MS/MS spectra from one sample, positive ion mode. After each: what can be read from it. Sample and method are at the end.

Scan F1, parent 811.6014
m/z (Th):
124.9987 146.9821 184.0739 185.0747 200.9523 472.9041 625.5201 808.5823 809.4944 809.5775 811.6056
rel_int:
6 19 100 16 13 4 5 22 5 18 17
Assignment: Probably PC 38:4, C46H84NO8P, as [M+H]+. What was isolated is the M+1 isotope of that ion. Confidence 0.87. It comes off at 768 s.

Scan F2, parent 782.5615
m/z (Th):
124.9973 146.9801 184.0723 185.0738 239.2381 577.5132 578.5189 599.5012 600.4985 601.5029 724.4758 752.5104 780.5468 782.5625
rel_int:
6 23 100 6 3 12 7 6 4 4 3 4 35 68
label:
- - - - - - - [C39H67O4+] [C38H66NO4+] - - - - [C44H81NO8P+ precursor]
Assignment: Ion formula probably C44H81NO8P+. Class: Glycerophospholipids. Confidence 0.70. It comes off at 780 s.

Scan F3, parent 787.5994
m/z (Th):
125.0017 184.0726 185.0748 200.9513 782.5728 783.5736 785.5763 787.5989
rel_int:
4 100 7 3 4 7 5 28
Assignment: Ion formula probably C44H85NO8P+. What was isolated is the M+1 isotope of that ion. Confidence 0.79. It comes off at 790 s.

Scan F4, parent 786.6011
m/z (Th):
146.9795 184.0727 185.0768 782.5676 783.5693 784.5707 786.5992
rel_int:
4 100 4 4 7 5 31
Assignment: Composition C44H85NO8P+; not identified further. Class: Glycerophospholipids. A better scan would help confirm this. Confidence 0.97. It comes off at 798 s.

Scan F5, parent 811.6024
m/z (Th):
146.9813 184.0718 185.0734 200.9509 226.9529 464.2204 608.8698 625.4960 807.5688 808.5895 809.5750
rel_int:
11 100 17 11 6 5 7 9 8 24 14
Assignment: Probably PC 38:4, C46H84NO8P, as [M+H]+. What was isolated is the M+1 isotope of that ion. Confidence 0.89. It comes off at 813 s.

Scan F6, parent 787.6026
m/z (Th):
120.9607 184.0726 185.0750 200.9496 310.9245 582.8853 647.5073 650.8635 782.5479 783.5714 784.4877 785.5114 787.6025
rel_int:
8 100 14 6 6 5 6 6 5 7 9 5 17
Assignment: Composition C44H85NO8P+; not identified further. Class: Glycerophospholipids. What was isolated is the M+1 isotope of that ion. Confidence 0.92. It comes off at 821 s.

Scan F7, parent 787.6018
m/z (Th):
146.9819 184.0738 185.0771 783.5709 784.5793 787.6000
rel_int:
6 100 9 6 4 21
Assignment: Composition C44H85NO8P+; not identified further. Class: Glycerophospholipids. What was isolated is the M+1 isotope of that ion. Confidence 0.93. It comes off at 851 s.

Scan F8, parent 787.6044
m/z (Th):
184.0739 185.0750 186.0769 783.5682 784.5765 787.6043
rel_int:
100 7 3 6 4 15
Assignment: Composition C44H85NO8P+; not identified further. Class: Glycerophospholipids. What was isolated is the M+1 isotope of that ion. Confidence 0.95. It comes off at 932 s.

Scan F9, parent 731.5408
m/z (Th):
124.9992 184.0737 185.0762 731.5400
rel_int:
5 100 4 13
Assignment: Composition C40H77NO8P+; not identified further. Class: Glycerophospholipids. What was isolated is the M+1 isotope of that ion. Confidence 0.93. It comes off at 940 s.

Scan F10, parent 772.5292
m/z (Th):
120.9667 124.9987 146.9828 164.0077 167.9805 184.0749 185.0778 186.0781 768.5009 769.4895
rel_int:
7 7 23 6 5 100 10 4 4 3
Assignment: Ion formula probably C45H75NO7P+. It comes off at 944 s.

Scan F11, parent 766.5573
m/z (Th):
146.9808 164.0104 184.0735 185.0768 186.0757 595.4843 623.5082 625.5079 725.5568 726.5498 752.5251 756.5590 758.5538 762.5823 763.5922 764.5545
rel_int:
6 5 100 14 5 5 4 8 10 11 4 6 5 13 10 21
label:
- [C4H7NO4P+] - - - - - - - - - - - - - -
Assignment: Likely formula C40H80NO10P ([M+H]+, ion C40H81NO10P+). Class: Glycerophospholipids. A better scan would help confirm this. Confidence 0.82. It comes off at 944 s.

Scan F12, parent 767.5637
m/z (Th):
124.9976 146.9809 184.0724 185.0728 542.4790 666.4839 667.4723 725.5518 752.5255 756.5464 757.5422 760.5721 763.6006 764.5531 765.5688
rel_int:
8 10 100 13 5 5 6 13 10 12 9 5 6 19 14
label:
- - - - - [C38H69NO6P+] - - - - - - - - -
Assignment: Ion formula probably C43H80N2O7P+. This ion alone may not settle the call. Confidence 0.80. It comes off at 946 s.

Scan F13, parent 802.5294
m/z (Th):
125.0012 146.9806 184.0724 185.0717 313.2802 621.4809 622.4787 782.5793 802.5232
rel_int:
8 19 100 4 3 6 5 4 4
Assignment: Ion formula probably C44H78NNaO8P+. Class: Glycerophospholipids. Confidence 0.87. It comes off at 949 s.

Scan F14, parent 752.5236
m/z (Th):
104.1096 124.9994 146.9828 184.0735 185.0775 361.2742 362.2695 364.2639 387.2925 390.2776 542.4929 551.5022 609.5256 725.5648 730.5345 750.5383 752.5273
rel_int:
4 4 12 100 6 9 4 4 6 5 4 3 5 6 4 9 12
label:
- - - - - [C23H37O3+] - - - - [C36H64NO2+] - [C41H69O3+] - - - [C42H75NO8P+ precursor]
Assignment: Ion formula probably C42H75NO8P+. A better scan would help confirm this. Confidence 0.71. It comes off at 951 s.

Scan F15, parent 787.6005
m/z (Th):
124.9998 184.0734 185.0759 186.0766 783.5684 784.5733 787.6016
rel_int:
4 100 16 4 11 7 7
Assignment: Composition C44H85NO8P+; not identified further. Class: Glycerophospholipids. What was isolated is the M+1 isotope of that ion. Confidence 0.92. It comes off at 962 s.

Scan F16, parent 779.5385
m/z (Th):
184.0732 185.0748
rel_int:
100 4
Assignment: Probably PC 36:6, C44H76NO8P, as [M+H]+. What was isolated is the M+1 isotope of that ion. Confidence 0.75. It comes off at 969 s.

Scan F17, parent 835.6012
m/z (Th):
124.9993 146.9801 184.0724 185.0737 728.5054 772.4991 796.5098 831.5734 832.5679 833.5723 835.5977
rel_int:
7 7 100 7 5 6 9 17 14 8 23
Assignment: Ion formula probably C48H85NO8P+. What was isolated is the M+1 isotope of that ion. Confidence 0.51. It comes off at 969 s.

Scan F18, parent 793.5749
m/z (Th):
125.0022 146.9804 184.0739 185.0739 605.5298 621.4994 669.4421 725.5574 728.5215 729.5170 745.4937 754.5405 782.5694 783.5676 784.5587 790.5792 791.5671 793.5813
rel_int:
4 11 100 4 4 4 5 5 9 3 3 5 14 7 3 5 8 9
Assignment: Tentatively the lipid PC 34:1;O2 (C42H82NO10P, [M+H]+). What was isolated is the M+1 isotope of that ion. Confidence 0.61. It comes off at 972 s.

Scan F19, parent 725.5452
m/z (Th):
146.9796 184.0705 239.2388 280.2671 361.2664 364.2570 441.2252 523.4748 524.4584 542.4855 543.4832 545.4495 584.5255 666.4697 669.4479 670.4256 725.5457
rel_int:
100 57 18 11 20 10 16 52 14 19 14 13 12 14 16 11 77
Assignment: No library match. No formula scored well. Mass differences fit C3H9N to 666.4697, C2H8NO4P to 584.5255. It comes off at 980 s.

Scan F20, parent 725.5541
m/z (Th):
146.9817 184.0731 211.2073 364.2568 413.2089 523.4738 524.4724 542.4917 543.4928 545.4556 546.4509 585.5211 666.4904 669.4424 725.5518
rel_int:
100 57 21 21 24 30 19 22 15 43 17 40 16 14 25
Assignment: Ion formula probably C41H78N2O6P+. A better scan would help confirm this. It comes off at 982 s.

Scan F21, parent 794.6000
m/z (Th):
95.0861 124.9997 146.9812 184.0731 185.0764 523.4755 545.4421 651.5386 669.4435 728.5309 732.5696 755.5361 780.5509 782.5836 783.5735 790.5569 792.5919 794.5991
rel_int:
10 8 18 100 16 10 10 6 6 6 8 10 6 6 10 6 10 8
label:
[C7H11+] - - - - - - - - - [C44H79NO5P+] - - - - - - -
Assignment: Likely formula C46H84NO7P ([M+H]+, ion C46H85NO7P+). Class: Glycerophospholipids. A better scan would help confirm this. Confidence 0.81. It comes off at 986 s.

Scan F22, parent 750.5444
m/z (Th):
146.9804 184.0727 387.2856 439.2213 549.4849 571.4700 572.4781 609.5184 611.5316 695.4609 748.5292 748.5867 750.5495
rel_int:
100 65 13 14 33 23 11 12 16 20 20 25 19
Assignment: Ion formula probably C43H77NO7P+. A better scan would help confirm this. It comes off at 987 s.

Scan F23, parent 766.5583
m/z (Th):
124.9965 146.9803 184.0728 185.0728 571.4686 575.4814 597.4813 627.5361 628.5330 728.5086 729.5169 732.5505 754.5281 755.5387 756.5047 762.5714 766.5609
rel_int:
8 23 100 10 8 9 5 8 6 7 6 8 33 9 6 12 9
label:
- - - - [C37H63O4+] [C33H68O5P+] [C32H70O7P+] - - - - - - - - - [C40H81NO10P+ precursor]
Assignment: Tentatively the lipid PC 32:0;O2 (C40H80NO10P, [M+H]+). Confidence 0.52. It comes off at 989 s.

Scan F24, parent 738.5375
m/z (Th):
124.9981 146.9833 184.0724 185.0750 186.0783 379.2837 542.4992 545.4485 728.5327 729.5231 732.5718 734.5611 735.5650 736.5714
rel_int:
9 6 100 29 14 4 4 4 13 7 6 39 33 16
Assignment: Ion formula probably C42H77NO7P+. Some main peaks are unassigned, so the spectrum may be mixed. It comes off at 989 s.

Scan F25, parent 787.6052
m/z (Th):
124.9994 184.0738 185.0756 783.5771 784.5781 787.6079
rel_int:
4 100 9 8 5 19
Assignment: Composition C44H85NO8P+; not identified further. Class: Glycerophospholipids. What was isolated is the M+1 isotope of that ion. Confidence 0.93. It comes off at 996 s.

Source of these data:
Species: Homo sapiens
Mass spectrometer: maXis
Extract: ethyl acetate:methanol:water 2:2:1
Clinical group: cystic fibrosis
Material: lung tissue
Title: Cystic Fibrosis Human lung tissue
Accession: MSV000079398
